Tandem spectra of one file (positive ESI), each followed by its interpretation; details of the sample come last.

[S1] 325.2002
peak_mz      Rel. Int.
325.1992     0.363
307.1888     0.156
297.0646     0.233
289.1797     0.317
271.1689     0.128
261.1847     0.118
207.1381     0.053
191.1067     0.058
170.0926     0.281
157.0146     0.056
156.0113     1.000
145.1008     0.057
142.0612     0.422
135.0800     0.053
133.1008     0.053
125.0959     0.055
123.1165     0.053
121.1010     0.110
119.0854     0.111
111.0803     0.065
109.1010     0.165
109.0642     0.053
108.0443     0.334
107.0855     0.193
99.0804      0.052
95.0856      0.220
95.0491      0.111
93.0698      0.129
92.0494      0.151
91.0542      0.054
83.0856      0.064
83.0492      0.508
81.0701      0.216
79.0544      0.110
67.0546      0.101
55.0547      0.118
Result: Ion formula probably C18H29O5+. A better scan would help confirm this. (p = 0.73). Retention time: 210 s.
Peak assignments: m/z 55.0547 C4H7+; m/z 67.0546 C5H7+; m/z 79.0544 C6H7+; m/z 81.0701 C6H9+; m/z 83.0492 C5H7O+; m/z 83.0856 C6H11+; m/z 91.0542 C7H7+; m/z 93.0698 C7H9+; m/z 95.0491 C6H7O+; m/z 95.0856 C7H11+; m/z 99.0804 C6H11O+; m/z 107.0855 C8H11+; m/z 109.0642 C7H9O+; m/z 109.1010 C8H13+; m/z 111.0803 C7H11O+; m/z 119.0854 C9H11+; m/z 121.1010 C9H13+; m/z 123.1165 C9H15+; m/z 125.0959 C8H13O+; m/z 133.1008 C10H13+; m/z 135.0800 C9H11O+; m/z 145.1008 C11H13+; m/z 191.1067 C12H15O2+; m/z 207.1381 C13H19O2+; m/z 261.1847 C17H25O2+ (loss of CH2O2 + H2O); m/z 271.1689 C18H23O2+ (loss of 3 H2O); m/z 289.1797 C18H25O3+ (loss of 2 H2O); m/z 307.1888 C18H27O4+ (loss of H2O); m/z 325.1992 C18H29O5+ (precursor)

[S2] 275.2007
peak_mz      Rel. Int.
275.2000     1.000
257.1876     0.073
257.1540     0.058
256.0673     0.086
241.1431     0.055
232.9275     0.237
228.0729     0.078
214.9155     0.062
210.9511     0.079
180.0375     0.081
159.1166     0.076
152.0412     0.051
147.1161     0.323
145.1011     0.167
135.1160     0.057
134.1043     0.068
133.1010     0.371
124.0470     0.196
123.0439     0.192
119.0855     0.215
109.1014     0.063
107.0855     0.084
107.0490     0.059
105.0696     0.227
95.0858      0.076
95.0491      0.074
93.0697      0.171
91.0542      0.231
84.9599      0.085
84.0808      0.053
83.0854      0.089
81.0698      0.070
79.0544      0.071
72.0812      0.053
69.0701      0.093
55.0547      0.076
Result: Low-mass fragments fit 159.1166 C12H15+, 147.1161 C11H15+, 145.1011 C11H13+, 135.1160 C10H15+, 133.1010 C10H13+, 119.0855 C9H11+, 109.1014 C8H13+, 107.0855 C8H11+, 105.0696 C8H9+, 95.0858 C7H11+, 93.0697 C7H9+, 91.0542 C7H7+, 84.0808 C5H10N+, 83.0854 C6H11+, 81.0698 C6H9+, 79.0544 C6H7+, 72.0812 C4H10N+, 69.0701 C5H9+, 55.0547 C4H7+. Often a marker: 91.0542 (benzyl or tropylium); isomers are possible. No formula scored well. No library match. Retention time: 206 s.

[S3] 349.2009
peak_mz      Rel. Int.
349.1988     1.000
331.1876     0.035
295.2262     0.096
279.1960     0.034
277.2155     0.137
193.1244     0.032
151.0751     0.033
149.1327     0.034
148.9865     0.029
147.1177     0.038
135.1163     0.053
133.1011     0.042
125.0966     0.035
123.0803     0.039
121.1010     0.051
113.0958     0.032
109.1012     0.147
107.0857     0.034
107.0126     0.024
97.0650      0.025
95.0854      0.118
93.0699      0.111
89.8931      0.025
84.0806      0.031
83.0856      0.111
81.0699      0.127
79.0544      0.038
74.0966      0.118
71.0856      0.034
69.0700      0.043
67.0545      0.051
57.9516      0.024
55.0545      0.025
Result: Low-mass fragments fit 149.1327 C11H17+, 147.1177 C11H15+, 135.1163 C10H15+, 133.1011 C10H13+, 125.0966 C8H13O+, 121.1010 C9H13+, 109.1012 C8H13+, 107.0857 C8H11+, 97.0650 C6H9O+, 95.0854 C7H11+, 93.0699 C7H9+, 84.0806 C5H10N+, 83.0856 C6H11+, 81.0699 C6H9+, 79.0544 C6H7+, 74.0966 C4H12N+, 71.0856 C5H11+, 69.0700 C5H9+, 67.0545 C5H7+, 55.0545 C4H7+. Often a marker: 84.0806 (lysine or pipecolate immonium); isomers are possible. No formula scored well. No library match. Retention time: 206 s.

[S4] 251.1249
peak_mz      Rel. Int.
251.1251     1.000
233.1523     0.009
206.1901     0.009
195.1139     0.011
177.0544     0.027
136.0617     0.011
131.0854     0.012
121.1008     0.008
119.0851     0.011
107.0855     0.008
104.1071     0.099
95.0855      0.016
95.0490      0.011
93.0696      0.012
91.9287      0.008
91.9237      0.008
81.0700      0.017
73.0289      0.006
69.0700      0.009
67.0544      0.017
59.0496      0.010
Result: Composition C12H20NaO4+; not identified further. This ion alone may not settle the call. Retention time: 210 s.

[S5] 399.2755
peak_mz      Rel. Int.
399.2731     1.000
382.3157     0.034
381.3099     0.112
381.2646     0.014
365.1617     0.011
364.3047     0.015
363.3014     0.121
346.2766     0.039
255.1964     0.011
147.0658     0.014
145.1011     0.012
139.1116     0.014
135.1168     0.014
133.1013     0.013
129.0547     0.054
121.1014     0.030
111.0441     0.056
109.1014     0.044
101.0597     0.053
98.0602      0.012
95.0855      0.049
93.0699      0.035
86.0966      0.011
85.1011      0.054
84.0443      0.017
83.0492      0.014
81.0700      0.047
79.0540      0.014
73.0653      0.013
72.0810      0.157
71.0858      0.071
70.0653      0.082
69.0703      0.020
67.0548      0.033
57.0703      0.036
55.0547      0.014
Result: Low-mass fragments fit 145.1011 C11H13+, 135.1168 C10H15+, 133.1013 C10H13+, 121.1014 C9H13+, 109.1014 C8H13+, 98.0602 C5H8NO+, 95.0855 C7H11+, 93.0699 C7H9+, 86.0966 C5H12N+, 85.1011 C6H13+, 84.0443 C4H6NO+, 81.0700 C6H9+, 79.0540 C6H7+, 73.0653 C4H9O+, 72.0810 C4H10N+, 71.0858 C5H11+, 70.0653 C4H8N+, 69.0703 C5H9+, 67.0548 C5H7+, 57.0703 C4H9+, 55.0547 C4H7+. Often a marker: 70.0653 (proline immonium); isomers are possible. No formula scored well. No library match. Retention time: 211 s.

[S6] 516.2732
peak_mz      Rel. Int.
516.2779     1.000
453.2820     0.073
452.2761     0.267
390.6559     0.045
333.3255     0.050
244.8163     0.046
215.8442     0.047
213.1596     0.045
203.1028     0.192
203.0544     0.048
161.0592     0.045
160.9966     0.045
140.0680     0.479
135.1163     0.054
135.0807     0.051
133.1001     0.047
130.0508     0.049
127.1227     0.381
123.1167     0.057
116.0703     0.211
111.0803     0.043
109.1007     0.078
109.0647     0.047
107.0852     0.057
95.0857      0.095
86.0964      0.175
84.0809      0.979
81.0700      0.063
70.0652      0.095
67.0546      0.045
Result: Low-mass fragments fit 135.1163 C10H15+, 135.0807 C9H11O+, 130.0508 C5H8NO3+, 127.1227 C7H15N2+, 123.1167 C9H15+, 116.0703 C5H10NO2+, 109.1007 C8H13+, 107.0852 C8H11+, 95.0857 C7H11+, 86.0964 C5H12N+, 84.0809 C5H10N+, 81.0700 C6H9+, 70.0652 C4H8N+. Often a marker: 86.0964 (leucine or isoleucine immonium), 84.0809 (lysine or pipecolate immonium); isomers are possible. No formula scored well. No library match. Retention time: 208 s.

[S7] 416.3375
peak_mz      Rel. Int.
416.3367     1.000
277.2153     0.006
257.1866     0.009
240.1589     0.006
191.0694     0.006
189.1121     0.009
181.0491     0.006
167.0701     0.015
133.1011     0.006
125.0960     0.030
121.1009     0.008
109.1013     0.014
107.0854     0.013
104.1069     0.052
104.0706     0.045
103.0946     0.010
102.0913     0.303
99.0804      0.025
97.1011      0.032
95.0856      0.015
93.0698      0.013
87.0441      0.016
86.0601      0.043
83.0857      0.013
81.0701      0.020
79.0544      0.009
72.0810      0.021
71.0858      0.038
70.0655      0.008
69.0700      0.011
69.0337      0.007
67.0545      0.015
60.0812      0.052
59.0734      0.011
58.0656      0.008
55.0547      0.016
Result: Ion formula probably C23H46NO5+. (p = 0.85). Retention time: 207 s.
Peak assignments: m/z 55.0547 C4H7+; m/z 60.0812 C3H10N+; m/z 67.0545 C5H7+; m/z 71.0858 C5H11+; m/z 72.0810 C4H10N+; m/z 81.0701 C6H9+; m/z 83.0857 C6H11+; m/z 86.0601 C4H8NO+; m/z 87.0441 C4H7O2+; m/z 93.0698 C7H9+; m/z 95.0856 C7H11+; m/z 97.1011 C7H13+; m/z 99.0804 C6H11O+; m/z 102.0913 C5H12NO+; m/z 104.0706 C4H10NO2+; m/z 104.1069 C5H14NO+; m/z 107.0854 C8H11+; m/z 109.1013 C8H13+; m/z 125.0960 C8H13O+; m/z 167.0701 C9H11O3+; m/z 416.3367 C23H46NO5+ (precursor)

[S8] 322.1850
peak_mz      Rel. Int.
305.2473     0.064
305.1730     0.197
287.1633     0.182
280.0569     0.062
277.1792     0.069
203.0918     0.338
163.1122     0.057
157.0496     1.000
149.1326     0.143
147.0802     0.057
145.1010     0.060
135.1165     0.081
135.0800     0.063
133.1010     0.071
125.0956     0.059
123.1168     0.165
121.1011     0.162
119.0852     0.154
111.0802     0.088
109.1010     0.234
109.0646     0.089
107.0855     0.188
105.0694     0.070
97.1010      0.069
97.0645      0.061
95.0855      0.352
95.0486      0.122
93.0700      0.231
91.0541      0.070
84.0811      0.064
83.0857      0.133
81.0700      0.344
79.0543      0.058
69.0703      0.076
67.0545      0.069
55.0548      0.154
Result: Likely formula C14H24O7 ([M+NH4]+, ion C14H28NO7+). (p = 0.80). Retention time: 209 s.
Peak assignments: m/z 55.0548 C4H7+; m/z 67.0545 C5H7+; m/z 69.0703 C5H9+; m/z 79.0543 C6H7+; m/z 81.0700 C6H9+; m/z 83.0857 C6H11+; m/z 91.0541 C7H7+; m/z 93.0700 C7H9+; m/z 95.0486 C6H7O+; m/z 95.0855 C7H11+; m/z 97.0645 C6H9O+; m/z 97.1010 C7H13+; m/z 105.0694 C8H9+; m/z 107.0855 C8H11+; m/z 109.0646 C7H9O+; m/z 109.1010 C8H13+; m/z 111.0802 C7H11O+; m/z 119.0852 C9H11+; m/z 121.1011 C9H13+; m/z 123.1168 C9H15+; m/z 125.0956 C8H13O+; m/z 133.1010 C10H13+; m/z 135.0800 C9H11O+; m/z 135.1165 C10H15+; m/z 145.1010 C11H13+; m/z 147.0802 C10H11O+; m/z 149.1326 C11H17+; m/z 157.0496 C7H9O4+; m/z 163.1122 C11H15O+; m/z 203.0918 C9H15O5+

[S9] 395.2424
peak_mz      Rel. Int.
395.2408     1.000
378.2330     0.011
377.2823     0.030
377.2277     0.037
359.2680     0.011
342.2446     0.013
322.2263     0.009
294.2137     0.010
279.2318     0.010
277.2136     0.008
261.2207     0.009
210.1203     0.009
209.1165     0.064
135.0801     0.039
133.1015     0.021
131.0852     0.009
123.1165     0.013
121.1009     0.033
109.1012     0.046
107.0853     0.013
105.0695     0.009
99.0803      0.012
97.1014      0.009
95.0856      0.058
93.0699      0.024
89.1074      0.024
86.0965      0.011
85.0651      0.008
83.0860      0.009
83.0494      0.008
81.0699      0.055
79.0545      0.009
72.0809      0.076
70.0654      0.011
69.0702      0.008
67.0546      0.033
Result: Neutral losses: HCl to 359.2680. Low-mass fragments fit 133.1015 C10H13+, 131.0852 C10H11+, 123.1165 C9H15+, 121.1009 C9H13+, 109.1012 C8H13+, 107.0853 C8H11+, 105.0695 C8H9+, 97.1014 C7H13+, 95.0856 C7H11+, 93.0699 C7H9+, 89.1074 C4H13N2+, 86.0965 C5H12N+, 85.0651 C5H9O+, 83.0860 C6H11+, 83.0494 C5H7O+, 81.0699 C6H9+, 79.0545 C6H7+, 72.0809 C4H10N+, 70.0654 C4H8N+, 69.0702 C5H9+, 67.0546 C5H7+. Often a marker: 70.0654 (proline immonium); isomers are possible. No formula scored well. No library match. Retention time: 205 s.

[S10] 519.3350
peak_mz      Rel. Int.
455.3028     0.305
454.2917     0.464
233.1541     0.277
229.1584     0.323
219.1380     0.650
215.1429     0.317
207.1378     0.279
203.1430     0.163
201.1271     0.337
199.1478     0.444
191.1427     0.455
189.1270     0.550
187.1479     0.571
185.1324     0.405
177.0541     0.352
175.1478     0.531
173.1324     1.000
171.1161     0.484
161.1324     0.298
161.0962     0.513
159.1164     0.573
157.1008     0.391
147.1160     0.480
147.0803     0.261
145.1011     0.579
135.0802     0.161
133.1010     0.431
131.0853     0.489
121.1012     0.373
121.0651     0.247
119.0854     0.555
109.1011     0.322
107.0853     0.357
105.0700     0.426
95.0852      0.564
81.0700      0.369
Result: Likely formula C30H46O7 ([M+H]+, ion C30H47O7+). (p = 0.90). Retention time: 211 s.
Peak assignments: m/z 81.0700 C6H9+; m/z 95.0852 C7H11+; m/z 105.0700 C8H9+; m/z 107.0853 C8H11+; m/z 109.1011 C8H13+; m/z 119.0854 C9H11+; m/z 121.0651 C8H9O+; m/z 121.1012 C9H13+; m/z 131.0853 C10H11+; m/z 133.1010 C10H13+; m/z 135.0802 C9H11O+; m/z 145.1011 C11H13+; m/z 147.0803 C10H11O+; m/z 147.1160 C11H15+; m/z 157.1008 C12H13+; m/z 159.1164 C12H15+; m/z 161.0962 C11H13O+; m/z 161.1324 C12H17+; m/z 171.1161 C13H15+; m/z 173.1324 C13H17+; m/z 175.1478 C13H19+; m/z 177.0541 C10H9O3+; m/z 185.1324 C14H17+; m/z 187.1479 C14H19+; m/z 189.1270 C13H17O+; m/z 191.1427 C13H19O+; m/z 199.1478 C15H19+; m/z 201.1271 C14H17O+; m/z 203.1430 C14H19O+; m/z 207.1378 C13H19O2+; m/z 215.1429 C15H19O+; m/z 219.1380 C14H19O2+; m/z 229.1584 C16H21O+; m/z 233.1541 C15H21O2+; m/z 454.2917 C25H42O7+•; m/z 455.3028 C25H43O7+ (loss of C5H4)

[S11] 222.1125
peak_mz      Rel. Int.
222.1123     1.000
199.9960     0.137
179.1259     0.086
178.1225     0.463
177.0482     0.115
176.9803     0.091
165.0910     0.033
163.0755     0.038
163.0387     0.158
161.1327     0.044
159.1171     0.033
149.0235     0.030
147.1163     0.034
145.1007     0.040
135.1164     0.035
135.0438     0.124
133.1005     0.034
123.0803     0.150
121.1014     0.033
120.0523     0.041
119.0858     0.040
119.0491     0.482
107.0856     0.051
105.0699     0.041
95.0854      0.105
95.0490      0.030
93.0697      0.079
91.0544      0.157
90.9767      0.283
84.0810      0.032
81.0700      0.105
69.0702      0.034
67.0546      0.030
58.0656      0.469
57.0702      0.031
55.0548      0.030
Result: Ion formula probably C12H16NO3+. (p = 0.74). Retention time: 206 s.
Peak assignments: m/z 55.0548 C4H7+; m/z 57.0702 C4H9+; m/z 58.0656 C3H8N+; m/z 67.0546 C5H7+; m/z 69.0702 C5H9+; m/z 81.0700 C6H9+; m/z 84.0810 C5H10N+; m/z 91.0544 C7H7+; m/z 93.0697 C7H9+; m/z 95.0490 C6H7O+; m/z 95.0854 C7H11+; m/z 105.0699 C8H9+; m/z 107.0856 C8H11+; m/z 119.0491 C8H7O+; m/z 119.0858 C9H11+; m/z 121.1014 C9H13+; m/z 123.0803 C8H11O+ (loss of C4H5NO2); m/z 133.1005 C10H13+ (loss of C2H3NO3); m/z 135.0438 C8H7O2+ (loss of C4H9NO); m/z 135.1164 C10H15+ (loss of C2HNO3); m/z 145.1007 C11H13+ (loss of CH3NO3); m/z 147.1163 C11H15+ (loss of CHNO3); m/z 149.0235 C8H5O3+ (loss of C4H11N); m/z 163.0387 C9H7O3+ (loss of C3H9N); m/z 163.0755 C10H11O2+ (loss of C2H5NO); m/z 165.0910 C10H13O2+ (loss of C2H3NO); m/z 178.1225 C11H16NO+ (loss of CO2); m/z 222.1123 C12H16NO3+ (precursor)

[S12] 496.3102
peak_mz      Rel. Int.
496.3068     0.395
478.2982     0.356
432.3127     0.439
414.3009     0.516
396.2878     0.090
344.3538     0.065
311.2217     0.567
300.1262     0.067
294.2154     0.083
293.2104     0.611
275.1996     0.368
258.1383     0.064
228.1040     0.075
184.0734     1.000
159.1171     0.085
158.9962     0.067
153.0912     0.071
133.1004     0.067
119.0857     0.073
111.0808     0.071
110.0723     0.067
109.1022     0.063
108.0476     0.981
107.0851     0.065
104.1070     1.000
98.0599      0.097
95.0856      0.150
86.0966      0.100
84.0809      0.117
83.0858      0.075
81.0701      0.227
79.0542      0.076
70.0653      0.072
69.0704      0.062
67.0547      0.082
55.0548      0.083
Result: Neutral losses: H2O to 478.2982. Formula candidates: C27H46NO5S+, score 0.60. If C27H46NO5S+: fragments: 478.2982 C27H44NO4S+, 396.2878 C26H38NO2+, 311.2217 C18H31O4+, 300.1262 C14H22NO4S+, 293.2104 C18H29O3+, 275.1996 C18H27O2+, 228.1040 C11H18NO2S+, 159.1171 C12H15+, 153.0912 C9H13O2+, 133.1004 C10H13+, 119.0857 C9H11+, 111.0808 C7H11O+, 108.0476 C3H10NOS+, 107.0851 C8H11+, 104.1070 C5H14NO+, 98.0599 C5H8NO+, 95.0856 C7H11+, 86.0966 C5H12N+, 84.0809 C5H10N+, 83.0858 C6H11+, 81.0701 C6H9+, 79.0542 C6H7+, 70.0653 C4H8N+, 69.0704 C5H9+, 67.0547 C5H7+, 55.0548 C4H7+. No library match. Retention time: 210 s.

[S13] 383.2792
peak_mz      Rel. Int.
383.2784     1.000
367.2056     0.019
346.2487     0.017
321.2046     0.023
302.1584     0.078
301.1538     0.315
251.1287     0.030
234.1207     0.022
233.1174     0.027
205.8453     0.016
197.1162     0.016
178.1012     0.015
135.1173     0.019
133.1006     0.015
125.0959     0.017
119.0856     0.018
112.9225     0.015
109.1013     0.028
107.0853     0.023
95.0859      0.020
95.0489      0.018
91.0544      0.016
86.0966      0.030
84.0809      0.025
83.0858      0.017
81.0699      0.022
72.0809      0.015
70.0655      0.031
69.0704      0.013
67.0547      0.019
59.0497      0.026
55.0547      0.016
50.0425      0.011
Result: Ion formula probably C22H39O5+. Retention time: 207 s.

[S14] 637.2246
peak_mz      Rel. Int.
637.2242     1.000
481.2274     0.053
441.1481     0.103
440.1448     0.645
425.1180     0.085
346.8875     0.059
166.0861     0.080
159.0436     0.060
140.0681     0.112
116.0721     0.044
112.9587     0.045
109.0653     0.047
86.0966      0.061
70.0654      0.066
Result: Low-mass fragments fit 109.0653 C7H9O+, 86.0966 C5H12N+, 70.0654 C4H8N+. No formula scored well. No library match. Retention time: 210 s.

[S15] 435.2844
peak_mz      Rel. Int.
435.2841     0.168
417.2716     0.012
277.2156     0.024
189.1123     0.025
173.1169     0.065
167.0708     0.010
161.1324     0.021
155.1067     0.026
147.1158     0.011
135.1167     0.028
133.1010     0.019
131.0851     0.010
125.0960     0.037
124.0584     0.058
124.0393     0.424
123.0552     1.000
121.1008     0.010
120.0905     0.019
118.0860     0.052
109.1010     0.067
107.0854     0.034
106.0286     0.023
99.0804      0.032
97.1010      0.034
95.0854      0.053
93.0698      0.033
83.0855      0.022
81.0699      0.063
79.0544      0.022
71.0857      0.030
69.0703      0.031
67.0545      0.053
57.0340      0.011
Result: Ion formula probably C24H39N2O5+. A better scan would help confirm this. (p = 0.64). Retention time: 207 s.
Peak assignments: m/z 67.0545 C5H7+; m/z 81.0699 C6H9+; m/z 95.0854 C7H11+; m/z 109.1010 C8H13+; m/z 118.0860 C5H12NO2+; m/z 123.0552 C6H7N2O+; m/z 124.0393 C6H6NO2+; m/z 173.1169 C9H17O3+; m/z 435.2841 C24H39N2O5+ (precursor)

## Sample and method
Organism or sample type: Mus musculus
Mass spectrometer: Q Exactive
This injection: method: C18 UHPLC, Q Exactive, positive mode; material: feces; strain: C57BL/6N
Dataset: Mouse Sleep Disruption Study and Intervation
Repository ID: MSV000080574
